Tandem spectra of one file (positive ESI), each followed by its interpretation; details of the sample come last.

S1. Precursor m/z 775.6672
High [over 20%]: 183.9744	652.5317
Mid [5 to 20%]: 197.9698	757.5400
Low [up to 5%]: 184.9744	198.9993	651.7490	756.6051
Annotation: Best ion formula, uncertain: C44H92N2O6P+. This scan alone may not settle the call. RT 1387 s.

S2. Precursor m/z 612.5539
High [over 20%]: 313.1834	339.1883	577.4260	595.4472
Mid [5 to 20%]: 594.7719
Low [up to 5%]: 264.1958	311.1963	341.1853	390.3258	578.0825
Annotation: Best ion formula, uncertain: C37H74NO5+. This scan alone may not settle the call. Some main peaks are unassigned, so the spectrum may be mixed. RT 1393 s.

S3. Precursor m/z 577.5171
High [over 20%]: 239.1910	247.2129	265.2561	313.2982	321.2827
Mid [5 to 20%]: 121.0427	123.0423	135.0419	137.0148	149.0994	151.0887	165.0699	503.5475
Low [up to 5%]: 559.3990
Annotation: Best ion formula, uncertain: C37H69O4+. This scan alone may not settle the call. Some main peaks are unassigned, so the spectrum may be mixed. RT 1395 s.

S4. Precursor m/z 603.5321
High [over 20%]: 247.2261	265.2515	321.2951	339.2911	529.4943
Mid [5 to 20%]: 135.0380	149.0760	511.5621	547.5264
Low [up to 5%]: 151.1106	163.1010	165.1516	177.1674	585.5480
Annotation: Best ion formula, uncertain: C39H71O4+. Estimated probability 0.83. RT 1397 s.
Peaks:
- m/z 151.1106 C10H15O+
- m/z 247.2261 C14H31O3+
- m/z 265.2515 C18H33O+

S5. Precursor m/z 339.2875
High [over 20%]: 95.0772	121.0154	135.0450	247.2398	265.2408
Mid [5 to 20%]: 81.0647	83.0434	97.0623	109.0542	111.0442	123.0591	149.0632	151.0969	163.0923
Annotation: Best ion formula, uncertain: C21H39O3+. This scan alone may not settle the call. Some main peaks are unassigned, so the spectrum may be mixed. RT 1397 s.

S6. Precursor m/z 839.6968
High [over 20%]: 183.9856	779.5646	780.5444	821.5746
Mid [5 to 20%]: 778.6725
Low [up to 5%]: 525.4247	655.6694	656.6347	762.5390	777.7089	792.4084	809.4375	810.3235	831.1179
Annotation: Best ion formula, uncertain: C49H96N2O6P+. This scan alone may not settle the call. Some main peaks are unassigned, so the spectrum may be mixed. RT 1401 s.

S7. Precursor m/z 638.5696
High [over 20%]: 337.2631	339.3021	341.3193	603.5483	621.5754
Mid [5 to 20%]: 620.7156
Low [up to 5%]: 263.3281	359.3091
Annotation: The ion is C39H76NO5+. This scan alone may not settle the call. RT 1405 s.

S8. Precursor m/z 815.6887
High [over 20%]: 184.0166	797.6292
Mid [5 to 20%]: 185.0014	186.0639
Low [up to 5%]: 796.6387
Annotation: Best ion formula, uncertain: C47H94N2O6P+. What was isolated is the M+2 isotope of that ion. RT 1408 s.

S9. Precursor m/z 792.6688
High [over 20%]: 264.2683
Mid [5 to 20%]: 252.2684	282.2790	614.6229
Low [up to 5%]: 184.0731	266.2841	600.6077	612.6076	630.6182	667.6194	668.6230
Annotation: Probably HexCer 42:2;O2, C48H91NO8, as [M+H-H2O]+. Estimated probability 0.82. RT 1408 s.
Peaks:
- m/z 252.2684 C17H34N+
- m/z 264.2683 C18H34N+
- m/z 282.2790 C18H36NO+
- m/z 614.6229 C42H80NO+

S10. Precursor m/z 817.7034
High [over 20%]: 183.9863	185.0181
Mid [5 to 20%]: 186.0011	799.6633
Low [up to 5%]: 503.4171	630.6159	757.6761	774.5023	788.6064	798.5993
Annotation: Best ion formula, uncertain: C47H96N2O6P+. What was isolated is the M+2 isotope of that ion. RT 1411 s.

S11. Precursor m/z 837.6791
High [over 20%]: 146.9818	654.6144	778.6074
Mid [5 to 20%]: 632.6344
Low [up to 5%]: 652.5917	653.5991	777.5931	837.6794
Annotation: Probably SM 42:1;O2, C47H95N2O6P, as [M+Na]+. Estimated probability 0.83. RT 1413 s.
Peaks:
- m/z 146.9818 C2H5NaO4P+
- m/z 632.6344 C42H82NO2+
- m/z 654.6144 C42H81NNaO2+
- m/z 778.6074 C44H86NNaO6P+ loss of C3H9N
- m/z 837.6794 C47H95N2NaO6P+ (precursor)

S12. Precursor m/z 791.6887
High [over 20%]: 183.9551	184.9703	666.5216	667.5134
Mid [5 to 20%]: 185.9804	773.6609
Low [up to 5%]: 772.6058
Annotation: Best ion formula, uncertain: C45H94N2O6P+. What was isolated is the M+2 isotope of that ion. RT 1415 s.

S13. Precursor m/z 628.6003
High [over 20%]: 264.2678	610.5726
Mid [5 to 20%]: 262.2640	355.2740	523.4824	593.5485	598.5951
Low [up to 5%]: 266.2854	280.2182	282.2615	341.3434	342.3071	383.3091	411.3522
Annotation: The ion is C42H78NO2+. This scan alone may not settle the call. RT 1420 s.

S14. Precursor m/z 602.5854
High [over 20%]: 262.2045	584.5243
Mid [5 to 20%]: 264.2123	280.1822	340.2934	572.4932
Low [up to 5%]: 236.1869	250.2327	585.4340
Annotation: The ion is C40H76NO2+. This scan alone may not settle the call. Some main peaks are unassigned, so the spectrum may be mixed. RT 1421 s.

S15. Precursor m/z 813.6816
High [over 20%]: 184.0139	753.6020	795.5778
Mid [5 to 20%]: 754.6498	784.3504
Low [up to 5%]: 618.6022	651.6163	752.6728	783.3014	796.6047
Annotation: Best ion formula, uncertain: C47H94N2O6P+. This scan alone may not settle the call. Estimated probability 0.69. RT 1423 s.
Peaks:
- m/z 753.6020 C44H84NO6P+•

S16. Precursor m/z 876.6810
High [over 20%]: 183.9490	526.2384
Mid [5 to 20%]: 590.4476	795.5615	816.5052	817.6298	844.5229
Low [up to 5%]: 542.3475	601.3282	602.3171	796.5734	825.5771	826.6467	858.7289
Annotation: Best ion formula, uncertain: C52H95NO7P+. This scan alone may not settle the call. Some main peaks are unassigned, so the spectrum may be mixed. RT 1423 s.

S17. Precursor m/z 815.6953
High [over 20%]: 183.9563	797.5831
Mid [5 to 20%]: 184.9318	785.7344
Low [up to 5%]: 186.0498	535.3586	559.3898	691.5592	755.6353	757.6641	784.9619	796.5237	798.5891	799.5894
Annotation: Best ion formula, uncertain: C47H96N2O6P+. This scan alone may not settle the call. RT 1428 s.

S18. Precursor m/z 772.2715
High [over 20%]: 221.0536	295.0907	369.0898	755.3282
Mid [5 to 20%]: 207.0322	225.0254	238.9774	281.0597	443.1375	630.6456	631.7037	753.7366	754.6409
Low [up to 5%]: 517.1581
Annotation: Reads as siloxane background ion. This scan alone may not settle the call. Estimated probability 0.93. RT 1430 s.

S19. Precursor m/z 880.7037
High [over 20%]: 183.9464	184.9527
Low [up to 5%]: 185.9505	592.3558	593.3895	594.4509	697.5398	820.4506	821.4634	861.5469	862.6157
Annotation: Best ion formula, uncertain: C52H97NO7P+. What was isolated is the M+2 isotope of that ion. RT 1431 s.

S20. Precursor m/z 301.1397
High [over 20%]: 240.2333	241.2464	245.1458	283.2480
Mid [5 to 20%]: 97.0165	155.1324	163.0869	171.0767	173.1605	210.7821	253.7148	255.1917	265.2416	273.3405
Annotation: The ion is C16H22NaO4+. This ion alone may not settle the call. RT 1433 s.

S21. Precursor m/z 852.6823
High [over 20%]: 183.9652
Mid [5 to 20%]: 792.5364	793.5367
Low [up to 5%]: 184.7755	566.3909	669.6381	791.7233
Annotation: The ion is C50H95NO7P+. This scan alone may not settle the call. RT 1435 s.

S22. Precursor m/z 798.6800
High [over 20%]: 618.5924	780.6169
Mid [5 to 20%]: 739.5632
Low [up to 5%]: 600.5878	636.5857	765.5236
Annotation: The ion is C47H92NO8+. This scan alone may not settle the call. Some main peaks are unassigned, so the spectrum may be mixed. RT 1437 s.

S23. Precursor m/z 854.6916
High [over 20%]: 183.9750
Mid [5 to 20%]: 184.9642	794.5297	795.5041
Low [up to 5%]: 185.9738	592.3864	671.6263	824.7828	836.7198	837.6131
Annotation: Best ion formula, uncertain: C50H95NO7P+. What was isolated is the M+2 isotope of that ion. RT 1438 s.

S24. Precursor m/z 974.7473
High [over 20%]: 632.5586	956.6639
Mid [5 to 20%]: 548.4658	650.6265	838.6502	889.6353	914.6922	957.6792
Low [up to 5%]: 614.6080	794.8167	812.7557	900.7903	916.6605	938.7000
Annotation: Best ion formula, uncertain: C54H104NO13+. This scan alone may not settle the call. RT 1439 s.

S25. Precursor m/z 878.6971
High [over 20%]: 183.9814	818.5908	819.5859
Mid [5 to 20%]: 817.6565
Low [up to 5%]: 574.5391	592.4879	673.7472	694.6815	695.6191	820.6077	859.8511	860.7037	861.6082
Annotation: Best ion formula, uncertain: C52H97NO7P+. This scan alone may not settle the call. Some main peaks are unassigned, so the spectrum may be mixed. RT 1440 s.

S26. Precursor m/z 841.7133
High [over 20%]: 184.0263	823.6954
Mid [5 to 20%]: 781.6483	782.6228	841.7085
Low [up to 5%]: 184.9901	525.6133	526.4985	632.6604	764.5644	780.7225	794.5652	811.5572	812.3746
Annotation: Best ion formula, uncertain: C49H98N2O6P+. This scan alone may not settle the call. RT 1448 s.

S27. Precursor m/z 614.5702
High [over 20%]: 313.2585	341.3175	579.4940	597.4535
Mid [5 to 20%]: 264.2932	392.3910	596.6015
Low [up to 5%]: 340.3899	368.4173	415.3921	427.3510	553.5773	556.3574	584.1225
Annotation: Best ion formula, uncertain: C37H76NO5+. This scan alone may not settle the call. RT 1449 s.

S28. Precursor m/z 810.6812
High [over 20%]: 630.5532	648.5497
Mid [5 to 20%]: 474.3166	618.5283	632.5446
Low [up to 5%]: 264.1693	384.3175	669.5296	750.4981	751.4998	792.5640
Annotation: The ion is C48H92NO8+. This scan alone may not settle the call. RT 1449 s.

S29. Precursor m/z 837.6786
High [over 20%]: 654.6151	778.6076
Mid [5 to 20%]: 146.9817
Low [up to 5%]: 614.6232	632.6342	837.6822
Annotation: Probably SM 42:1;O2, C47H95N2O6P, as [M+Na]+. Estimated probability 0.83. RT 1453 s.
Peaks:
- m/z 146.9817 C2H5NaO4P+
- m/z 778.6076 C44H86NNaO6P+ loss of C3H9N
- m/z 837.6822 C47H95N2NaO6P+ (precursor)

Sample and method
Organism: Homo sapiens
Instrument: LTQ Velos ETD
Run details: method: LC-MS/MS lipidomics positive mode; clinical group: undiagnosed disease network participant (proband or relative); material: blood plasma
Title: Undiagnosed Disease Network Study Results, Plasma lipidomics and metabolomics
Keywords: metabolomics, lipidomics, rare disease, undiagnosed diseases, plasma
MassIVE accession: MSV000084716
